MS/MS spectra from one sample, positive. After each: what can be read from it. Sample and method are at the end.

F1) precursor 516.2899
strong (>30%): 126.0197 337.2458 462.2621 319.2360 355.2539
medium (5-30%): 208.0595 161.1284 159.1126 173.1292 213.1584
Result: Best ion formula, uncertain: C26H44NO7S+. The selected precursor is its M+2 isotope peak. Retention time: 247 s.

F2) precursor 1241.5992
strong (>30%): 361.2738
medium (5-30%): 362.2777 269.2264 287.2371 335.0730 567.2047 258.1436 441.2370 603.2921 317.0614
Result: Best ion formula, uncertain: C58H99O24P2+. Retention time: 370 s.
Peak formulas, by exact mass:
- 269.2264 C20H29+
- 287.2371 C20H31O+

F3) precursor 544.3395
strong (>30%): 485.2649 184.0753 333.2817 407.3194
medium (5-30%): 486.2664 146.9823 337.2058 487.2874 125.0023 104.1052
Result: Best ion formula, uncertain: C26H52NNaO7P+. This scan alone may not settle the call. Retention time: 410 s.
Peak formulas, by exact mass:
- 104.1052 C5H14NO+
- 333.2817 C22H37O2+
- 407.3194 C25H43O4+
- 485.2649 C23H43NaO7P+

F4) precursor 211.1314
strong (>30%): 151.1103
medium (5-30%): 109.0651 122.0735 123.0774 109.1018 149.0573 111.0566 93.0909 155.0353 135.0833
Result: Mass differences fit C2H4O2 to 151.1103. By mass alone: 109.1018 C8H13+. Candidate ion formulas, none certain: C12H19O3+ 0.35. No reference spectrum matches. Retention time: 334 s.

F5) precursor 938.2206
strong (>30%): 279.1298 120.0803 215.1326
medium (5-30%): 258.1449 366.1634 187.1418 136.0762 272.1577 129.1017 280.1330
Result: No formula scored well. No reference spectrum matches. Retention time: 302 s.

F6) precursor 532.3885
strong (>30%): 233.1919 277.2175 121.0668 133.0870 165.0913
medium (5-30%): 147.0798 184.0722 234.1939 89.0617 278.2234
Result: [M+NH4]+ of C28H50O8, probably CC(C)(C)CC(C)(C)c1ccc(OCCOCCOCCOCCOCCOCCOCCO)cc1. Retention time: 399 s.
Candidates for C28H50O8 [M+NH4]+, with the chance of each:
- CC(C)(C)CC(C)(C)c1ccc(OCCOCCOCCOCCOCCOCCOCCO)cc1 0.75
- something else 0.25
Peak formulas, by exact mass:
- 147.0798 C10H11O+
- 165.0913 C10H13O2+
- 233.1919 C16H25O+
- 277.2175 C18H29O2+

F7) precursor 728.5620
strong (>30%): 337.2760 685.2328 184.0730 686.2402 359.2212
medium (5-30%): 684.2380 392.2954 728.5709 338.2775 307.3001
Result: Best ion formula, uncertain: C41H79NO7P+. Retention time: 544 s.
Peak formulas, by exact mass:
- 184.0730 C5H15NO4P+
- 307.3001 C21H39O+

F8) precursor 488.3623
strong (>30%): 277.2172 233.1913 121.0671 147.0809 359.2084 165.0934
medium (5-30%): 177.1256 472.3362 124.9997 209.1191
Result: Best ion formula, uncertain: C26H50NO7+. This scan alone may not settle the call. Retention time: 399 s.

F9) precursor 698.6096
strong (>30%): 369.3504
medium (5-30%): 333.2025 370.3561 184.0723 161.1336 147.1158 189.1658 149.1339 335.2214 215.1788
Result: Best ion formula, uncertain: C45H80NO4+. Retention time: 595 s.
Peak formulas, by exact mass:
- 147.1158 C11H15+
- 149.1339 C11H17+
- 161.1336 C12H17+
- 189.1658 C14H21+
- 215.1788 C16H23+
- 333.2025 C20H29O4+
- 335.2214 C20H31O4+
- 369.3504 C27H45+

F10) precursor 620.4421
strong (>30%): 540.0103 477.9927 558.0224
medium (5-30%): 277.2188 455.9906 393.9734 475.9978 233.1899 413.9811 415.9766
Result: Ion formula C32H62NO10+; adduct and structure open. This scan alone may not settle the call. Much of the strong signal is not assigned to this ion. Retention time: 399 s.

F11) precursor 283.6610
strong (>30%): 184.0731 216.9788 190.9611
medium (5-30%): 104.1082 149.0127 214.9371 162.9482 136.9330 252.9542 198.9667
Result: No formula scored well. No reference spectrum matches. Retention time: 412 s.

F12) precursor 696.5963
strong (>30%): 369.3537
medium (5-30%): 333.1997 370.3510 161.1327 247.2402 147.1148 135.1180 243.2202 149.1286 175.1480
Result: Best ion formula, uncertain: C45H78NO4+. Retention time: 631 s.
Peak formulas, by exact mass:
- 135.1180 C10H15+
- 161.1327 C12H17+
- 175.1480 C13H19+
- 247.2402 C18H31+
- 369.3537 C27H45+

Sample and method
Organism: Mus musculus
Mass spectrometer: impact
Health: colorectal cancer
Material: caecum tissue
Extract: methanol-water (1:1)
Method: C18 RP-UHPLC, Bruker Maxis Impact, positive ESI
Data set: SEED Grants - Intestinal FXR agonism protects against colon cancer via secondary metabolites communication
